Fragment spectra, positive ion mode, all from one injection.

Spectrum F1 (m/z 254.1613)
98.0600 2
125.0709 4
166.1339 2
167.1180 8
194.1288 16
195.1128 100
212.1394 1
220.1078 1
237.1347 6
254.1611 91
Tentatively Verpacamide A, NC(N)=NCCCC1NC(=O)C2CCCN2C1=O or a related isomer (C11H19N5O2, [M+H]+). Retention time: 30 s.
Peaks: 167.1180 = C9H15N2O+ (loss of C2H5N3O) | 194.1288 = C10H16N3O+ (loss of CH4N2O) | 195.1128 = C10H15N2O2+ (loss of CH5N3) | 237.1347 = C11H17N4O2+ (loss of NH3) | 254.1611 = precursor
Candidates for C11H19N5O2 [M+H]+, with the chance of each: Verpacamide A, NC(N)=NCCCC1NC(=O)C2CCCN2C1=O (60%) | none of these (40%)

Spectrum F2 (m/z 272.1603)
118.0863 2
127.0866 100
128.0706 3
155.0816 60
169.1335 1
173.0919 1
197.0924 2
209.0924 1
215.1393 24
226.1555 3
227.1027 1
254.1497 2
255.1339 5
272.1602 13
Likely Gly-Pro-Val, CC(C)C(NC(=O)C1CCCN1C(=O)CN)C(=O)O or a close isomer (C12H21N3O4, [M+H]+). Likely class: Polypeptides. Retention time: 31 s.
Peaks: 127.0866 = C6H11N2O+ | 155.0816 = C7H11N2O2+ | 215.1393 = C10H19N2O3+ (loss of C2H3NO) | 255.1339 = C12H19N2O4+ (loss of NH3) | 272.1602 = precursor
Candidates for C12H21N3O4 [M+H]+, with the chance of each: Gly-Pro-Val, CC(C)C(NC(=O)C1CCCN1C(=O)CN)C(=O)O (74%) | none of these (26%)

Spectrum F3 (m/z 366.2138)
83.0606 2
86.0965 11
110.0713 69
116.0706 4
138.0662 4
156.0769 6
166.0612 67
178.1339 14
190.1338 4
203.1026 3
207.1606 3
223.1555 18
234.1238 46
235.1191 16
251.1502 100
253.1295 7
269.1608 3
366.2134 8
Tentatively CC(C)CC(N)C(=O)NC(Cc1cnc[nH]1)C(=O)N1CCCC1C(=O)O or a related isomer (C17H27N5O4, [M+H]+). Retention time: 31 s.
Peaks: 86.0965 = C5H12N+ | 110.0713 = C5H8N3+ | 116.0706 = C5H10NO2+ | 138.0662 = C6H8N3O+ | 156.0769 = C6H10N3O2+ | 166.0612 = C7H8N3O2+ | 178.1339 = C10H16N3+ | 190.1338 = C11H16N3+ | 223.1555 = C11H19N4O+ | 234.1238 = C12H16N3O2+ | 235.1191 = C11H15N4O2+ | 251.1502 = C12H19N4O2+ | 253.1295 = C11H17N4O3+ | 366.2134 = precursor
Candidates for C17H27N5O4 [M+H]+, with the chance of each: CC(C)CC(N)C(=O)NC(Cc1cnc[nH]1)C(=O)N1CCCC1C(=O)O (39%) | CCC(C)C(N)C(=O)NC(Cc1cnc[nH]1)C(=O)N1CCCC1C(=O)O (17%) | none of these (44%)

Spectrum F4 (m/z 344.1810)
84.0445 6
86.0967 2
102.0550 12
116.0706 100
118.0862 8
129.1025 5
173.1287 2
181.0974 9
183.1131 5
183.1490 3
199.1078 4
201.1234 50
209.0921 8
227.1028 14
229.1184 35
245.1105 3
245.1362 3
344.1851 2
Tentatively Val-Glu-Pro, CC(C)C(N)C(=O)NC(CCC(=O)O)C(=O)N1CCCC1C(=O)O or a related isomer (C15H25N3O6, [M+H]+). Retention time: 32 s.
Peaks: 84.0445 = C4H6NO+ | 102.0550 = C4H8NO2+ | 116.0706 = C5H10NO2+ | 118.0862 = C5H12NO2+ | 129.1025 = C6H13N2O+ | 181.0974 = C9H13N2O2+ | 183.1131 = C9H15N2O2+ | 201.1234 = C9H17N2O3+ | 209.0921 = C10H13N2O3+ | 227.1028 = C10H15N2O4+ | 229.1184 = C10H17N2O4+ | 344.1851 = precursor
Candidates for C15H25N3O6 [M+H]+, with the chance of each: Val-Glu-Pro, CC(C)C(N)C(=O)NC(CCC(=O)O)C(=O)N1CCCC1C(=O)O (63%) | Glu-Val-Pro, CC(C)C(NC(=O)C(N)CCC(=O)O)C(=O)N1CCCC1C(=O)O (7%) | none of these (30%)

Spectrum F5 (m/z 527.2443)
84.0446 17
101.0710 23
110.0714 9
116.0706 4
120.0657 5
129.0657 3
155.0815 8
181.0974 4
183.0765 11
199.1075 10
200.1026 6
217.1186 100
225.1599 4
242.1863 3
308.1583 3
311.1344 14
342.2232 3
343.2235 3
Likely formula C22H34N6O9 ([M+H]+, ion C22H35N6O9+). This scan alone may not settle the call. Retention time: 33 s.
Peaks: 84.0446 = C4H6NO+ | 101.0710 = C4H9N2O+ | 110.0714 = C5H8N3+ | 120.0657 = C4H10NO3+ | 155.0815 = C7H11N2O2+ | 183.0765 = C8H11N2O3+ | 199.1075 = C9H15N2O3+ | 200.1026 = C8H14N3O3+ | 217.1186 = C9H17N2O4+
Candidates for C22H34N6O9 [M+H]+, with the chance of each: CC(NC(=O)C1CCC(=O)N1)C(=O)NC(CCC(N)=O)C(=O)N1CCCC1C(=O)NC(C(=O)O)C(C)O (in silico) (14%) | none of these (86%)

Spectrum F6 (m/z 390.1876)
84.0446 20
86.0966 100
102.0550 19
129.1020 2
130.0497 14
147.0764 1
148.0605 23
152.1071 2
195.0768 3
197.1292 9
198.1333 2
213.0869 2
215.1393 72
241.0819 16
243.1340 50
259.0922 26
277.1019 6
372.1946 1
Tentatively Leu-Glu-Glu, CC(C)CC(N)C(=O)NC(CCC(=O)O)C(=O)NC(CCC(=O)O)C(=O)O or a related isomer (C16H27N3O8, [M+H]+). Likely class: Polypeptides. Retention time: 34 s.
Peaks: 84.0446 = C4H6NO+ | 86.0966 = C5H12N+ | 102.0550 = C4H8NO2+ | 130.0497 = C5H8NO3+ | 148.0605 = C5H10NO4+ | 197.1292 = C10H17N2O2+ | 215.1393 = C10H19N2O3+ | 241.0819 = C10H13N2O5+ | 243.1340 = C11H19N2O4+ | 259.0922 = C10H15N2O6+
Candidates for C16H27N3O8 [M+H]+, with the chance of each: Leu-Glu-Glu, CC(C)CC(N)C(=O)NC(CCC(=O)O)C(=O)NC(CCC(=O)O)C(=O)O (40%) | Ile-Glu-Glu, CCC(C)C(N)C(=O)NC(CCC(=O)O)C(=O)NC(CCC(=O)O)C(=O)O (6%) | none of these (54%)

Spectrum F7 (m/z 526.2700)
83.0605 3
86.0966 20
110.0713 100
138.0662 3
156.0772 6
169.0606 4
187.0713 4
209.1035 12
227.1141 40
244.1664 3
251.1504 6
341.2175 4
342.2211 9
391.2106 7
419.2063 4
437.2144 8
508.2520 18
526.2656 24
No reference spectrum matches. No formula scored well. Small ions: 110.0713 C5H8N3+, 86.0966 C5H12N+. Often a marker: 110.0713 (histidine immonium), 86.0966 (leucine or isoleucine immonium); isomers are possible. Retention time: 36 s.

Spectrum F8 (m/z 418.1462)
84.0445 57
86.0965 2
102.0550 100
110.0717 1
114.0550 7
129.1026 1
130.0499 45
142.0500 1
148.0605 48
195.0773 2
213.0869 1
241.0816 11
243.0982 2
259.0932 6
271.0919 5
Likely formula C16H23N3O10 ([M+H]+, ion C16H24N3O10+). Retention time: 37 s.
Peaks: 84.0445 = C4H6NO+ | 102.0550 = C4H8NO2+ | 114.0550 = C5H8NO2+ | 130.0499 = C5H8NO3+ | 148.0605 = C5H10NO4+ | 241.0816 = C10H13N2O5+ | 259.0932 = C10H15N2O6+ | 271.0919 = C11H15N2O6+

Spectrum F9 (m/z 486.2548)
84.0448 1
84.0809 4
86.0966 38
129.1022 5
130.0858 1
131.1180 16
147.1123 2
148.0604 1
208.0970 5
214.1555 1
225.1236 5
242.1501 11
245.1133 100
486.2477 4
Tentative composition C21H36N5O8+. Retention time: 37 s.
Peaks: 86.0966 = C5H12N+ | 129.1022 = C6H13N2O+ | 131.1180 = C6H15N2O+ | 208.0970 = C11H14NO3+ | 225.1236 = C11H17N2O3+ | 242.1501 = C11H20N3O3+ | 245.1133 = C10H17N2O5+

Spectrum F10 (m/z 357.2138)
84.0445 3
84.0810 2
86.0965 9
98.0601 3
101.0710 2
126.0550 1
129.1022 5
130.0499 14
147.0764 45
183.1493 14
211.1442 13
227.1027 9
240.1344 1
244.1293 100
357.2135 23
Tentatively Ile-Pro-Gln, CCC(C)C(N)C(=O)N1CCCC1C(=O)NC(CCC(N)=O)C(=O)O or a related isomer (C16H28N4O5, [M+H]+). Retention time: 38 s.
Peaks: 86.0965 = C5H12N+ | 129.1022 = C6H13N2O+ | 130.0499 = C5H8NO3+ | 147.0764 = C5H11N2O3+ | 183.1493 = C10H19N2O+ | 211.1442 = C11H19N2O2+ | 227.1027 = C10H15N2O4+ | 244.1293 = C10H18N3O4+ | 357.2135 = precursor
Candidates for C16H28N4O5 [M+H]+, with the chance of each: Ile-Pro-Gln, CCC(C)C(N)C(=O)N1CCCC1C(=O)NC(CCC(N)=O)C(=O)O (38%) | Leu-Pro-Gln, CC(C)CC(N)C(=O)N1CCCC1C(=O)NC(CCC(N)=O)C(=O)O (20%) | none of these (42%)

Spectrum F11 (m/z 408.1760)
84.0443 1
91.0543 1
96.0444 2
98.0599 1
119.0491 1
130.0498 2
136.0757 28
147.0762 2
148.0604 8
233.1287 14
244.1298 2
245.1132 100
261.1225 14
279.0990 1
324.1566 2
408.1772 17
Likely Tyr-Pro-Glu, NC(Cc1ccc(O)cc1)C(=O)N1CCCC1C(=O)NC(CCC(=O)O)C(=O)O or a close isomer (C19H25N3O7, [M+H]+). Retention time: 41 s.
Peaks: 136.0757 = C8H10NO+ | 148.0604 = C5H10NO4+ | 233.1287 = C13H17N2O2+ | 245.1132 = C10H17N2O5+ | 261.1225 = C14H17N2O3+ | 408.1772 = precursor
Candidates for C19H25N3O7 [M+H]+, with the chance of each: Tyr-Pro-Glu, NC(Cc1ccc(O)cc1)C(=O)N1CCCC1C(=O)NC(CCC(=O)O)C(=O)O (77%) | none of these (23%)

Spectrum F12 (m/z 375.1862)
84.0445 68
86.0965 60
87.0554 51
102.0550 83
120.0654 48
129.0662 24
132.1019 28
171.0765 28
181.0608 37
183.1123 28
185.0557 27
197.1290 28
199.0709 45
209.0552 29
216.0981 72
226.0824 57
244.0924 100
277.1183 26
Tentatively Asn-Glu-Ile, CCC(C)C(NC(=O)C(CCC(=O)O)NC(=O)C(N)CC(N)=O)C(=O)O or a related isomer (C15H26N4O7, [M+H]+). Retention time: 47 s.
Peaks: 84.0445 = C4H6NO+ | 86.0965 = C5H12N+ | 87.0554 = C3H7N2O+ | 102.0550 = C4H8NO2+ | 120.0654 = C4H10NO3+ | 129.0662 = C5H9N2O2+ | 132.1019 = C6H14NO2+ | 171.0765 = C7H11N2O3+ | 181.0608 = C8H9N2O3+ | 183.1123 = C9H15N2O2+ | 185.0557 = C7H9N2O4+ | 197.1290 = C10H17N2O2+ | 199.0709 = C8H11N2O4+ | 216.0981 = C8H14N3O4+ | 226.0824 = C9H12N3O4+ | 244.0924 = C9H14N3O5+ | 277.1183 = C14H17N2O4+ (loss of CH10N2O3)
Candidates for C15H26N4O7 [M+H]+, with the chance of each: Asn-Glu-Ile, CCC(C)C(NC(=O)C(CCC(=O)O)NC(=O)C(N)CC(N)=O)C(=O)O (7%) | Asn-Glu-Leu, CC(C)CC(NC(=O)C(CCC(=O)O)NC(=O)C(N)CC(N)=O)C(=O)O (6%) | none of these (87%)

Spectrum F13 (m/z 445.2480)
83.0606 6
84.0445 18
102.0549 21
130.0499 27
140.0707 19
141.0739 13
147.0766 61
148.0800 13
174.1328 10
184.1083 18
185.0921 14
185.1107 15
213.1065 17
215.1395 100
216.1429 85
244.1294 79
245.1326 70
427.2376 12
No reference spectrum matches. No formula scored well. Neutral losses: H2O to 427.2376. Small ions: 147.0766 C5H11N2O3+, 140.0707 C7H10NO2+, 130.0499 C5H8NO3+, 102.0549 C4H8NO2+, 84.0445 C4H6NO+, 83.0606 C4H7N2+. Often a marker: 84.0445 (glutamate or glutamine fragment); isomers are possible. Retention time: 47 s.

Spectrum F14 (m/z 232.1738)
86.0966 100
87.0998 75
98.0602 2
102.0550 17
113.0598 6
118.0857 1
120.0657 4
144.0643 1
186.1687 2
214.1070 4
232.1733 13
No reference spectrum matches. No formula scored well. Small ions: 86.0966 C5H12N+. Often a marker: 86.0966 (leucine or isoleucine immonium); isomers are possible. Retention time: 48 s.

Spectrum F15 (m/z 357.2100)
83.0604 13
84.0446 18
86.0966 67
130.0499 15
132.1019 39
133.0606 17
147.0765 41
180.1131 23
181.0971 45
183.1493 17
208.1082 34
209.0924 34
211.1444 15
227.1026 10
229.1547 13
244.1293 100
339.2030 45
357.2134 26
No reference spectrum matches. No formula scored well. Small ions: 147.0765 C5H11N2O3+, 132.1019 C6H14NO2+, 130.0499 C5H8NO3+, 86.0966 C5H12N+, 84.0446 C4H6NO+, 83.0604 C4H7N2+. Often a marker: 86.0966 (leucine or isoleucine immonium), 84.0446 (glutamate or glutamine fragment); isomers are possible. Retention time: 55 s.

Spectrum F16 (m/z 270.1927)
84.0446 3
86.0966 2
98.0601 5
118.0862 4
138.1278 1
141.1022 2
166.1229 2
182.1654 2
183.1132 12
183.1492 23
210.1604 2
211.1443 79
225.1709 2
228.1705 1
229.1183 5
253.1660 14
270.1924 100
Tentatively cyclo(L-Leu-Arg), CC(C)CC1NC(=O)C(CCCNC(=N)N)NC1=O or a related isomer (C12H23N5O2, [M+H]+). Likely class: Carboxylic acids and derivatives. Retention time: 56 s.
Peaks: 98.0601 = C5H8NO+ | 118.0862 = C5H12NO2+ | 183.1132 = C9H15N2O2+ (loss of C3H9N3) | 183.1492 = C10H19N2O+ (loss of C2H5N3O) | 211.1443 = C11H19N2O2+ (loss of CH5N3) | 253.1660 = C12H21N4O2+ (loss of NH3) | 270.1924 = precursor
Candidates for C12H23N5O2 [M+H]+, with the chance of each: cyclo(L-Leu-Arg), CC(C)CC1NC(=O)C(CCCNC(=N)N)NC1=O (42%) | CCC(C)C1NC(=O)C(CCCNC(=N)N)NC1=O (in silico) (8%) | none of these (50%)

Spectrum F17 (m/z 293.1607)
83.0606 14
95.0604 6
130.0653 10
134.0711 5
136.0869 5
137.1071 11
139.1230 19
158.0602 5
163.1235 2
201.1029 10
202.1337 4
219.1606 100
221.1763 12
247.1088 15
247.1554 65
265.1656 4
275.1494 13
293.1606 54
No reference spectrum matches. Ranked ion formulas (unconfirmed): C14H21N4O3+, score 0.74. If right, neutral C14H20N4O3, [M+H]+. Under C14H21N4O3+: fragments: 275.1494 C14H19N4O2+, 247.1554 C13H19N4O+, 247.1088 C13H15N2O3+, 221.1763 C12H21N4+, 219.1606 C12H19N4+, 201.1029 C12H13N2O+, 158.0602 C10H8NO+, 139.1230 C8H15N2+, 137.1071 C8H13N2+, 136.0869 C7H10N3+, 134.0711 C7H8N3+, 130.0653 C9H8N+, 95.0604 C5H7N2+, 83.0606 C4H7N2+. Neutral losses: H2O to 275.1494, CH2O2 to 247.1554, C2H2O3 to 219.1606. Retention time: 57 s.

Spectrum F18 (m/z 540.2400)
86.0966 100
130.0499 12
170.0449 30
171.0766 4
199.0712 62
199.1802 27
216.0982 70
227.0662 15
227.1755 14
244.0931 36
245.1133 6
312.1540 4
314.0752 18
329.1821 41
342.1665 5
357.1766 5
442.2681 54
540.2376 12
Likely formula C20H38N5O10P ([M+H]+, ion C20H39N5O10P+). Retention time: 60 s.
Peaks: 86.0966 = C5H12N+ | 130.0499 = C5H8NO3+ | 171.0766 = C7H11N2O3+ | 199.0712 = C8H11N2O4+ | 199.1802 = C11H23N2O+ | 216.0982 = C8H14N3O4+ | 227.0662 = C9H11N2O5+ | 227.1755 = C12H23N2O2+ | 244.0931 = C9H14N3O5+ | 245.1133 = C10H17N2O5+ | 314.0752 = C8H17N3O8P+ | 442.2681 = C20H36N5O6+ (loss of H3PO4) | 540.2376 = precursor

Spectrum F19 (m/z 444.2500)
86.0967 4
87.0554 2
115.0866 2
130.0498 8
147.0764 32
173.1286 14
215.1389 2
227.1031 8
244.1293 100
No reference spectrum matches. Ranked ion formulas (unconfirmed): C24H34N3O5+, score 0.81. If right, neutral C24H33N3O5, [M+H]+. Under C24H34N3O5+: assigned ions: 244.1293 C10H18N3O4+, 227.1031 C10H15N2O4+, 173.1286 C8H17N2O2+, 147.0764 C5H11N2O3+, 130.0498 C5H8NO3+. Retention time: 68 s.

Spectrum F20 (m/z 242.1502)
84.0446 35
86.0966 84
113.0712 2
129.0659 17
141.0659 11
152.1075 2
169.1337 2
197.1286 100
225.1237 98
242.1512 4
Tentatively CC(C)CC1NC(=O)C(CCC(N)=O)NC1=O or a related isomer (C11H19N3O3, [M+H]+). Likely class: Carboxylic acids and derivatives. Retention time: 70 s.
Peaks: 84.0446 = C4H6NO+ | 86.0966 = C5H12N+ | 129.0659 = C5H9N2O2+ | 141.0659 = C6H9N2O2+ | 197.1286 = C10H17N2O2+ (loss of CH3NO) | 225.1237 = C11H17N2O3+ (loss of NH3) | 242.1512 = precursor
Candidates for C11H19N3O3 [M+H]+, with the chance of each: CC(C)CC1NC(=O)C(CCC(N)=O)NC1=O (64%) | 3-(5-butan-2-yl-3,6-dioxopiperazin-2-yl)propanamide, CCC(C)C1NC(=O)C(CCC(N)=O)NC1=O (in silico) (3%) | none of these (33%)

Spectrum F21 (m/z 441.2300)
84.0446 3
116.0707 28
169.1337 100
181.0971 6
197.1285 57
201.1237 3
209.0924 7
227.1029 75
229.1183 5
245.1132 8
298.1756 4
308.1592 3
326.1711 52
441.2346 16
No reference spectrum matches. No formula scored well. Small ions: 169.1337 C9H17N2O+, 116.0707 C5H10NO2+. Retention time: 71 s.

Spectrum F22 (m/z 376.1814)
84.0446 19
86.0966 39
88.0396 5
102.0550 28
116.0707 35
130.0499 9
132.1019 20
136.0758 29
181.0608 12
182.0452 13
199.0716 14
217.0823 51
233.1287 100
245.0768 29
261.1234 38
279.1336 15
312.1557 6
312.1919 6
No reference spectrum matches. No formula scored well. Small ions: 136.0758 C8H10NO+, 132.1019 C6H14NO2+, 130.0499 C5H8NO3+, 116.0707 C5H10NO2+, 102.0550 C4H8NO2+, 86.0966 C5H12N+, 84.0446 C4H6NO+. Often a marker: 136.0758 (tyrosine immonium), 86.0966 (leucine or isoleucine immonium), 84.0446 (glutamate or glutamine fragment); isomers are possible. Retention time: 72 s.

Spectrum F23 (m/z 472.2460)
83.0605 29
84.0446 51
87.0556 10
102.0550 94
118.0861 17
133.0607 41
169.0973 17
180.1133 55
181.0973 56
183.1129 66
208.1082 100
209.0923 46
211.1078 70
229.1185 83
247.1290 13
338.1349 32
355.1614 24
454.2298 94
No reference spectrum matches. No formula scored well. Small ions: 169.0973 C8H13N2O2+, 118.0861 C5H12NO2+, 102.0550 C4H8NO2+, 87.0556 C3H7N2O+, 84.0446 C4H6NO+, 83.0605 C4H7N2+. Often a marker: 84.0446 (glutamate or glutamine fragment); isomers are possible. Retention time: 74 s.

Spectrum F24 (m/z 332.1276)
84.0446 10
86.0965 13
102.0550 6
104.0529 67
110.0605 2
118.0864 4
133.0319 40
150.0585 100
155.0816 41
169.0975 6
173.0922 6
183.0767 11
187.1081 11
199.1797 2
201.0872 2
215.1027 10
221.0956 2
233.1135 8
Tentatively Glu-Ala-Met, CSCCC(NC(=O)C(C)NC(=O)C(N)CCC(=O)O)C(=O)O or a related isomer (C13H23N3O6S, [M+H-H2O]+). Retention time: 74 s.
Peaks: 84.0446 = C4H6NO+ | 86.0965 = C5H12N+ | 102.0550 = C4H8NO2+ | 104.0529 = C4H10NS+ | 118.0864 = C5H12NO2+ | 133.0319 = C5H9O2S+ | 150.0585 = C5H12NO2S+ | 155.0816 = C7H11N2O2+ | 169.0975 = C8H13N2O2+ | 173.0922 = C7H13N2O3+ | 183.0767 = C8H11N2O3+ | 187.1081 = C8H15N2O3+ | 215.1027 = C9H15N2O4+ | 233.1135 = C9H17N2O5+ (loss of C4H5NS)
Candidates, with the chance of each: Glu-Ala-Met, CSCCC(NC(=O)C(C)NC(=O)C(N)CCC(=O)O)C(=O)O as [M+H-H2O]+ (29%) | CSCCC(NC(=O)C(C)NC(=O)C1CCC(=O)N1)C(=O)O as [M+H]+ (in silico) (10%) | none of these (61%)

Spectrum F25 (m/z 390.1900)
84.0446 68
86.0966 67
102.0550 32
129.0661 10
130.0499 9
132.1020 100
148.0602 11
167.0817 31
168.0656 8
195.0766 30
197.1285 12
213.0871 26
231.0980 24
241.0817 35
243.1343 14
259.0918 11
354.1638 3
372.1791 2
Tentatively Glu-Glu-Leu, CC(C)CC(NC(=O)C(CCC(=O)O)NC(=O)C(N)CCC(=O)O)C(=O)O or a related isomer (C16H27N3O8, [M+H]+). Retention time: 80 s.
Peaks: 84.0446 = C4H6NO+ | 86.0966 = C5H12N+ | 102.0550 = C4H8NO2+ | 129.0661 = C5H9N2O2+ | 130.0499 = C5H8NO3+ | 132.1020 = C6H14NO2+ | 148.0602 = C5H10NO4+ | 167.0817 = C8H11N2O2+ | 168.0656 = C8H10NO3+ | 195.0766 = C9H11N2O3+ | 197.1285 = C10H17N2O2+ | 213.0871 = C9H13N2O4+ | 231.0980 = C9H15N2O5+ | 241.0817 = C10H13N2O5+ | 243.1343 = C11H19N2O4+ | 259.0918 = C10H15N2O6+
Candidates for C16H27N3O8 [M+H]+, with the chance of each: Glu-Glu-Leu, CC(C)CC(NC(=O)C(CCC(=O)O)NC(=O)C(N)CCC(=O)O)C(=O)O (34%) | Glu-Glu-Ile, CCC(C)C(NC(=O)C(CCC(=O)O)NC(=O)C(N)CCC(=O)O)C(=O)O (10%) | none of these (56%)

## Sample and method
Organisms in the study include: Pseudomonas, Bacillus
Instrument: Q Exactive
Time: 48 h
Medium: LB agar
Study: Pseud Bac timecourse 2
Repository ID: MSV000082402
